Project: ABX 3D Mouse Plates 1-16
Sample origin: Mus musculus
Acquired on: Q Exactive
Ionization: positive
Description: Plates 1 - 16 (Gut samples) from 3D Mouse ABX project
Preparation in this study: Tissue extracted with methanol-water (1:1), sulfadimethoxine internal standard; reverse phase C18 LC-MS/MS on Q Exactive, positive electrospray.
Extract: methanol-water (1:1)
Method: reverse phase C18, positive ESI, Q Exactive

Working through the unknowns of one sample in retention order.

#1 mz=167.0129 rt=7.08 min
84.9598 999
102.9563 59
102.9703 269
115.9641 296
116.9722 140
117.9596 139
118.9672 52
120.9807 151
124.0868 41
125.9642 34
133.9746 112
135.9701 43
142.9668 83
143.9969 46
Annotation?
Likely inorganic or metal-containing ion.

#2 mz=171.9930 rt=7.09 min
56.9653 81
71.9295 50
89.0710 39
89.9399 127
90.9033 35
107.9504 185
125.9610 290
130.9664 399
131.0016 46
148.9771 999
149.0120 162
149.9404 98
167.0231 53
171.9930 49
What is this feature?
Likely inorganic or metal-containing ion.

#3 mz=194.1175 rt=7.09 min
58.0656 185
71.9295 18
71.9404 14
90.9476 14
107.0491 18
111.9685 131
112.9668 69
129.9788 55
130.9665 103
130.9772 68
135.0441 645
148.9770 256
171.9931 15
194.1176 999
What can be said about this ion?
Likely formula C11H16NO2 ([M]+, ion C11H16NO2+).
Candidates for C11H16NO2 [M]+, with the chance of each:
(4-carboxyphenyl)methyl-trimethylazanium, C[N+](C)(C)Cc1ccc(C(=O)O)cc1: 51%
something else: 49%
Annotated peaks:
58.0656 C3H8N+ loss of C8H8O2
135.0441 C8H7O2+ loss of C3H9N
194.1176 C11H16NO2+ precursor

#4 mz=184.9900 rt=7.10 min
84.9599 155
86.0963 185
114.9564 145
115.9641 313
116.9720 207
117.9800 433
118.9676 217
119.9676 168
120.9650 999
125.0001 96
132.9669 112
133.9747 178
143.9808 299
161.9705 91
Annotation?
Likely inorganic or metal-containing ion.

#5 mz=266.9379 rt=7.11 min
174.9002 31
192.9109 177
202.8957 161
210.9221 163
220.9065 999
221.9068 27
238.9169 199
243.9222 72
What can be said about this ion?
Likely inorganic or metal-containing ion.

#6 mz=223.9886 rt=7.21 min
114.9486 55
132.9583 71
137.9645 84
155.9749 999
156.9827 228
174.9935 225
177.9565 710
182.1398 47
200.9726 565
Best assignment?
Likely inorganic or metal-containing ion.

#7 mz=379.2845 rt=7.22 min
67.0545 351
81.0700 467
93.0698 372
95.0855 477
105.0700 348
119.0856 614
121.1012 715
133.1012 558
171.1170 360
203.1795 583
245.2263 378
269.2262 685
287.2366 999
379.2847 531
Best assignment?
Likely formula C23H38O4 ([M+H]+, ion C23H39O4+). Likely class: Glycerolipids.
Annotated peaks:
67.0545 C5H7+
81.0700 C6H9+
93.0698 C7H9+
95.0855 C7H11+
105.0700 C8H9+
119.0856 C9H11+
121.1012 C9H13+
133.1012 C10H13+
171.1170 C13H15+
203.1795 C15H23+ loss of C8H16O4
245.2263 C18H29+ loss of C5H10O4
269.2262 C20H29+ loss of C3H10O4
287.2366 C20H31O+ loss of C3H8O3
379.2847 C23H39O4+ precursor

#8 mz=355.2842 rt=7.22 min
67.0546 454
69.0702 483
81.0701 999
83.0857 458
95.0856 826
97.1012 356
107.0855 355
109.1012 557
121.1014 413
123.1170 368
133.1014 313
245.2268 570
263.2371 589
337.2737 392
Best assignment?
Likely formula C21H38O4 ([M+H]+, ion C21H39O4+).
Annotated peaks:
67.0546 C5H7+
69.0702 C5H9+
81.0701 C6H9+
83.0857 C6H11+
95.0856 C7H11+
97.1012 C7H13+
107.0855 C8H11+
109.1012 C8H13+
121.1014 C9H13+
123.1170 C9H15+
133.1014 C10H13+
245.2268 C18H29+ loss of C3H10O4
263.2371 C18H31O+ loss of C3H8O3
337.2737 C21H37O3+ loss of H2O

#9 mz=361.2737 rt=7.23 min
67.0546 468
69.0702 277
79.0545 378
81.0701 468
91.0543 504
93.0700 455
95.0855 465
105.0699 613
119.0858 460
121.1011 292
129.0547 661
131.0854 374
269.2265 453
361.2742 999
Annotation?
Likely the lipid MG 20:4 (C23H38O4, [M+H-H2O]+).
Annotated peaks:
67.0546 C5H7+
69.0702 C5H9+
79.0545 C6H7+
81.0701 C6H9+
91.0543 C7H7+
93.0700 C7H9+
95.0855 C7H11+
105.0699 C8H9+
119.0858 C9H11+
121.1011 C9H13+
129.0547 C6H9O3+
131.0854 C10H11+
269.2265 C20H29+ loss of C3H8O3
361.2742 C23H37O3+ precursor

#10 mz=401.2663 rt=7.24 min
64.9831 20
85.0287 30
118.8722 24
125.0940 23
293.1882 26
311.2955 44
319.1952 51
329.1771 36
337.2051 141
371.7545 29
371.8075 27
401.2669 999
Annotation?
Composition C23H38NaO4+; not identified further. Another ion of the same compound would help confirm this.

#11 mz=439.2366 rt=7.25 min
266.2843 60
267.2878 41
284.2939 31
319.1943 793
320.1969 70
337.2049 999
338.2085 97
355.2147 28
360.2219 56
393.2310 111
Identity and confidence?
Formula candidates: C21H35N4O4S+, score 0.24. Losses from the precursor: CH2O2 to 393.2310.

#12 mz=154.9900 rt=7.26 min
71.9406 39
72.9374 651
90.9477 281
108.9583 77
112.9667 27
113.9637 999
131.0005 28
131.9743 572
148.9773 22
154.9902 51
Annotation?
Likely inorganic or metal-containing ion.

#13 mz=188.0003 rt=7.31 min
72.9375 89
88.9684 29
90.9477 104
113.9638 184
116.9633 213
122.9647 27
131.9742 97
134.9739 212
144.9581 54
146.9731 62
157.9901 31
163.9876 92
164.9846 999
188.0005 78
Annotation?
Likely inorganic or metal-containing ion.

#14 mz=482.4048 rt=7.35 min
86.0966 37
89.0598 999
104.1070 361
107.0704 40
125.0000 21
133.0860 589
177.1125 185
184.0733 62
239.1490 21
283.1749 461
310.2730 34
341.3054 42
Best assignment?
Tentative composition C25H56NO7+.
Annotated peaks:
107.0704 C4H11O3+
283.1749 C12H27O7+ loss of C13H29N

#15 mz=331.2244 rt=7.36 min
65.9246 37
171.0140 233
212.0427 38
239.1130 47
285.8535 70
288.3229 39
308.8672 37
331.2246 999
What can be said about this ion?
Tentative composition C19H32NaO3+. Another ion of the same compound would help confirm this.
